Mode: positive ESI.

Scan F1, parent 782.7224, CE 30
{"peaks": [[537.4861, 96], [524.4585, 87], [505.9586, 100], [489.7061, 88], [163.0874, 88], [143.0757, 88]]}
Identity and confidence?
Ion formula probably C48H96NO6+. Some main peaks are unassigned, so the spectrum may be mixed. Observed at 1255 s.

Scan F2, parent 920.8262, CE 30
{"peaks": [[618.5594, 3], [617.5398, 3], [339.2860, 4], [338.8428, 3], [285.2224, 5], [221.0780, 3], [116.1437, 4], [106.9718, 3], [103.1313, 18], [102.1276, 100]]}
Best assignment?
Ion formula probably C57H110NO7+. This ion alone may not settle the call. (p = 0.65). Observed at 1250 s.
Peaks:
  102.1276 = C6H16N+

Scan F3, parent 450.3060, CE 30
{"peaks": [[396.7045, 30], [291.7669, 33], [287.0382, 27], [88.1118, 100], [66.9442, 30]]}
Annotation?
Ion formula probably C22H44NO8+. This ion alone may not settle the call. Some main peaks are unassigned, so the spectrum may be mixed. Observed at 1255 s.

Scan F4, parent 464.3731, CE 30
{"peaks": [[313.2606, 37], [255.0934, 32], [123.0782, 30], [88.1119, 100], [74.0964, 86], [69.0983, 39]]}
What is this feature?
Composition C28H50NO4+; not identified further. A better scan would help confirm this. (p = 0.96). Observed at 1252 s.
Peaks:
  88.1119 = C5H14N+
  74.0964 = C4H12N+

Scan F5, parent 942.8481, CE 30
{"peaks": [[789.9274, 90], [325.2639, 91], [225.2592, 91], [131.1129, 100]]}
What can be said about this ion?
Ion formula probably C60H112NO6+. A better scan would help confirm this. Observed at 1253 s.

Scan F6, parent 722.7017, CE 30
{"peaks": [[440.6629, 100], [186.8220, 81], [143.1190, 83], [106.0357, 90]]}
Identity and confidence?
Ion formula probably C46H92NO4+. A better scan would help confirm this. Some main peaks are unassigned, so the spectrum may be mixed. Observed at 1257 s.

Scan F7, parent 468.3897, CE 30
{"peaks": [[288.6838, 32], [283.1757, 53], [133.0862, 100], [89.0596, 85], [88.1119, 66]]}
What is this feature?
Ion formula probably C24H54NO7+. (p = 0.72). Observed at 1254 s.

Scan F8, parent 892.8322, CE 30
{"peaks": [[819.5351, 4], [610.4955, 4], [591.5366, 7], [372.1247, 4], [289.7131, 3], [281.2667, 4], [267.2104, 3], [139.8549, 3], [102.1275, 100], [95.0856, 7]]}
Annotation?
Ion formula probably C56H110NO6+. (p = 0.80). Observed at 1253 s.
Peaks:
  95.0856 = C7H11+

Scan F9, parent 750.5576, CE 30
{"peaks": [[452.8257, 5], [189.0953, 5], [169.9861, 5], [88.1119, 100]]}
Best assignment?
Ion formula probably C36H80NO14+. This ion alone may not settle the call. (p = 0.62). Observed at 1250 s.
Peaks:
  88.1119 = C5H14N+

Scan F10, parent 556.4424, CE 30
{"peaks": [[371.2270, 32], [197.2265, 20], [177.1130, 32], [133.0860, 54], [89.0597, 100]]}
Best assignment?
Likely Octaethylene glycol monododecyl ether, CCCCCCCCCCCCOCCOCCOCCOCCOCCOCCOCCOCCO or a close isomer (C28H58O9, [M+NH4]+). (p = 0.75). Observed at 1256 s.
Peaks:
  371.2270 = C16H35O9+
  197.2265 = C14H29+
  133.0860 = C6H13O3+
  89.0597 = C4H9O2+
Structure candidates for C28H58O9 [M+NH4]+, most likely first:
  Octaethylene glycol monododecyl ether, CCCCCCCCCCCCOCCOCCOCCOCCOCCOCCOCCOCCO: 0.75
  none of these: 0.25

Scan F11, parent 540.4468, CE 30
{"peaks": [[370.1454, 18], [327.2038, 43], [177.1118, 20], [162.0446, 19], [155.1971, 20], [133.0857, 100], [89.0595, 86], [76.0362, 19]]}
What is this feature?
[M+NH4]+ of C28H58O8; a weak lead is CCCCCCCCCCCCCCOCCOCCOCCOCCOCCOCCOCCO or something close to it. A better scan would help confirm this. (p = 0.53). Observed at 1252 s.
Structure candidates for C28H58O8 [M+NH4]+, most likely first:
  CCCCCCCCCCCCCCOCCOCCOCCOCCOCCOCCOCCO: 0.53
  none of these: 0.47

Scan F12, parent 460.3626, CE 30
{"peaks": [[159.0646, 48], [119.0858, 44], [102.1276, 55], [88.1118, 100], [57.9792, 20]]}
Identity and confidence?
Composition C25H50NO6+; not identified further. A better scan would help confirm this. (p = 0.95) The spectrum may be mixed. Observed at 1250 s.
Peaks:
  159.0646 = C7H11O4+
  119.0858 = C9H11+

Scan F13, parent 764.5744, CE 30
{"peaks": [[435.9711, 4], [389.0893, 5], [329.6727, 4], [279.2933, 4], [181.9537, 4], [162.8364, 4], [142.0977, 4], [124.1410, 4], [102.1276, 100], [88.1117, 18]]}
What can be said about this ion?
Fragments with one fitting formula: 102.1276 C6H16N+, 88.1117 C5H14N+. The spectrum may be mixed. Observed at 1255 s.

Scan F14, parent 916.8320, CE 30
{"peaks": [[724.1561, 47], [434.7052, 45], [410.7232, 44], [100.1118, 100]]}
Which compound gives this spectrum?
Ion formula probably C58H110NO6+. Observed at 1253 s.

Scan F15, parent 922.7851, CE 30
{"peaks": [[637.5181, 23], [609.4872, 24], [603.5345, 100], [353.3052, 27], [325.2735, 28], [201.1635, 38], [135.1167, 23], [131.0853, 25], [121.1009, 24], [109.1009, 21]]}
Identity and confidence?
Ion formula probably C59H104NO6+. Observed at 1251 s.
Peaks:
  637.5181 = C42H69O4+
  609.4872 = C40H65O4+
  603.5345 = C39H71O4+
  353.3052 = C22H41O3+
  325.2735 = C20H37O3+
  201.1635 = C15H21+
  135.1167 = C10H15+
  131.0853 = C10H11+
  121.1009 = C9H13+
  109.1009 = C8H13+

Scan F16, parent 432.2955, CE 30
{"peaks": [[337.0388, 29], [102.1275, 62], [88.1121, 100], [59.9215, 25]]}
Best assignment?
Ion formula probably C22H42NO7+. (p = 0.64) The spectrum may be mixed. Observed at 1252 s.
Peaks:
  102.1275 = C6H16N+
  88.1121 = C5H14N+

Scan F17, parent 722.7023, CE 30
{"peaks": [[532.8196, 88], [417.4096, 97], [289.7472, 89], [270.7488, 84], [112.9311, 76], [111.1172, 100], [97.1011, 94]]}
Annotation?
Ion formula probably C46H92NO4+. A better scan would help confirm this. Some main peaks are unassigned, so the spectrum may be mixed. Observed at 1250 s.

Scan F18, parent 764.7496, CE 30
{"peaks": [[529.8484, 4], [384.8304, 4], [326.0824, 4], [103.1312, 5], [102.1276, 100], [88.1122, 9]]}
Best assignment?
Ion formula probably C49H98NO4+. A better scan would help confirm this. (p = 0.69). Observed at 1256 s.

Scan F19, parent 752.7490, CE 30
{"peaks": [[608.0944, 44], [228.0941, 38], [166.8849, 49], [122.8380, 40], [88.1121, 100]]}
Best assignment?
Ion formula probably C48H98NO4+. Observed at 1255 s.

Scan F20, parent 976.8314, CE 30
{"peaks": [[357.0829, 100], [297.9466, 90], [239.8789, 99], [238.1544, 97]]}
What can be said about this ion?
Ion formula probably C63H110NO6+. A better scan would help confirm this. Some main peaks are unassigned, so the spectrum may be mixed. Observed at 1253 s.

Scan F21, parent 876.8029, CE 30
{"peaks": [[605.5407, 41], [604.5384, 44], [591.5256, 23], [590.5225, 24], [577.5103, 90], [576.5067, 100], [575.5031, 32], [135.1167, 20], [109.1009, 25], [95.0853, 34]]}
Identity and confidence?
Composition C55H106NO6+; not identified further. Observed at 1254 s.

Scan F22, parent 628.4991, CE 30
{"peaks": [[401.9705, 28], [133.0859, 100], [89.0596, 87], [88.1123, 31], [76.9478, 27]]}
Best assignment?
Ion formula probably C32H70NO10+. (p = 0.72). Observed at 1256 s.
Peaks:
  133.0859 = C6H13O3+
  89.0596 = C4H9O2+

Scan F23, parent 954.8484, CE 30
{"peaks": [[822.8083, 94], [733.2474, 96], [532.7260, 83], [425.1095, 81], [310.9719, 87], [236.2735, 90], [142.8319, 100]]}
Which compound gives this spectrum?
Ion formula probably C61H112NO6+. Some main peaks are unassigned, so the spectrum may be mixed. Observed at 1252 s.

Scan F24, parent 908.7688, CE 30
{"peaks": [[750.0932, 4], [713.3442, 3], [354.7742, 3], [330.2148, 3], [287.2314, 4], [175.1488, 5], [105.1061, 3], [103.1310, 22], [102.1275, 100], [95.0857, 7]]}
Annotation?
Ion formula probably C58H102NO6+. A better scan would help confirm this. (p = 0.86) The spectrum may be mixed. Observed at 1252 s.
Peaks:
  175.1488 = C13H19+
  95.0857 = C7H11+

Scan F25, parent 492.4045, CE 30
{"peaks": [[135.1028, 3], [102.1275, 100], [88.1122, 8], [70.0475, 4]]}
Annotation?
Ion formula probably C30H54NO4+. (p = 0.72). Observed at 1253 s.
Peaks:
  102.1275 = C6H16N+
  88.1122 = C5H14N+

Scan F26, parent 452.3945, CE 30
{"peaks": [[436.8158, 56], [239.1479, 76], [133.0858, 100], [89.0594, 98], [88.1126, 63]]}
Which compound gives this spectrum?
Ion formula probably C24H54NO6+. (p = 0.71). Observed at 1257 s.
Peaks:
  239.1479 = C10H23O6+

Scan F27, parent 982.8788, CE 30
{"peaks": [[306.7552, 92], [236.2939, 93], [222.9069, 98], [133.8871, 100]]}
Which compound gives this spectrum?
Ion formula probably C63H116NO6+. Some main peaks are unassigned, so the spectrum may be mixed. Observed at 1251 s.

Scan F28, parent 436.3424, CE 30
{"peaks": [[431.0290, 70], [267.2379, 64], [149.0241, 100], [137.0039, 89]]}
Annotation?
Composition C26H46NO4+; not identified further. A better scan would help confirm this. Observed at 1255 s.

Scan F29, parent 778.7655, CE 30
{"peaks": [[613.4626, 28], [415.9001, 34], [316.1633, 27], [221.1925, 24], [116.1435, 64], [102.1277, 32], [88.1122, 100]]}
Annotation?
Ion formula probably C50H100NO4+. A better scan would help confirm this. (p = 0.87). Observed at 1257 s.

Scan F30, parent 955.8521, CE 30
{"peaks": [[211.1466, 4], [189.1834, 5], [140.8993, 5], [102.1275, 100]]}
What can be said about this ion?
Ion formula probably C61H112NO6+. The selected precursor is its M+1 isotope peak. (p = 0.86). Observed at 1252 s.

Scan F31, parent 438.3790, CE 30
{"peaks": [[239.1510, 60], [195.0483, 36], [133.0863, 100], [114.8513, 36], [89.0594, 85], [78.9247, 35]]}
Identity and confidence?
Ion C23H52NO6+, likely [M+NH4]+ of C23H48O6; structure open. Likely class: Organooxygen compounds. (p = 0.89). Observed at 1256 s.
Structure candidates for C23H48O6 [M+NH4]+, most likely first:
  2-[2-[2-[2-(2-tridecoxyethoxy)ethoxy]ethoxy]ethoxy]ethanol, CCCCCCCCCCCCCOCCOCCOCCOCCOCCO: 0.15
  CCCCCCCCCCCC(C)OCCOCCOCCOCCOCCO (in silico): 0.05
  none of these: 0.80

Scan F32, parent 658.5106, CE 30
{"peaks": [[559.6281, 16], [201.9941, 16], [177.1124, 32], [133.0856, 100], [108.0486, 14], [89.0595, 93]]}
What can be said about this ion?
Ion C33H72NO11+, likely [M+NH4]+ of C33H68O11; structure open. (p = 0.76). Observed at 1254 s.
Peaks:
  177.1124 = C8H17O4+
  133.0856 = C6H13O3+
  89.0595 = C4H9O2+
Structure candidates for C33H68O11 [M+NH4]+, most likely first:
  C13-Alcohol-10-ethoxylate, CCCCCCCCCCCCCOCCOCCOCCOCCOCCOCCOCCOCCOCCOCCO: 0.23
  CCCCCCCCCCCC(C)OCCOCCOCCOCCOCCOCCOCCOCCOCCOCCO: 0.20
  CC(C)CCCCCCCCCCOCCOCCOCCOCCOCCOCCOCCOCCOCCOCCO: 0.05
  none of these: 0.52

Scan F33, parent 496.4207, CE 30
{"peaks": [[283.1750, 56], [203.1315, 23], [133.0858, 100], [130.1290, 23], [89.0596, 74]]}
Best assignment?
Ion formula probably C26H58NO7+. (p = 0.70). Observed at 1255 s.
Peaks:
  283.1750 = C12H27O7+
Structure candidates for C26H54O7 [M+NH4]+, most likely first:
  3,6,9,12,15,18-Hexaoxadotriacontan-1-ol, CCCCCCCCCCCCCCOCCOCCOCCOCCOCCOCCO: 0.26
  none of these: 0.74

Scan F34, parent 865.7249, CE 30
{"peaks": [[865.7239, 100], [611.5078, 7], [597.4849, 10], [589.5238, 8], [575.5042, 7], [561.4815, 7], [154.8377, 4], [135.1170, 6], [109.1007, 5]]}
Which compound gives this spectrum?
Ion C54H98NaO6+, likely [M+Na]+ of C54H98O6; structure open. Observed at 1252 s.

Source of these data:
Organism or sample type: Caenorhabditis elegans
Mass spectrometer: Thermo Orbitrap ID-X Tribrid
Genotype: wild type
Medium: NGM plates with OP50, 51 mM NaCl
Time: day 1 adult
Material: whole worms (day 1 adults)
Method: positive mode lipidomics, C18
Sample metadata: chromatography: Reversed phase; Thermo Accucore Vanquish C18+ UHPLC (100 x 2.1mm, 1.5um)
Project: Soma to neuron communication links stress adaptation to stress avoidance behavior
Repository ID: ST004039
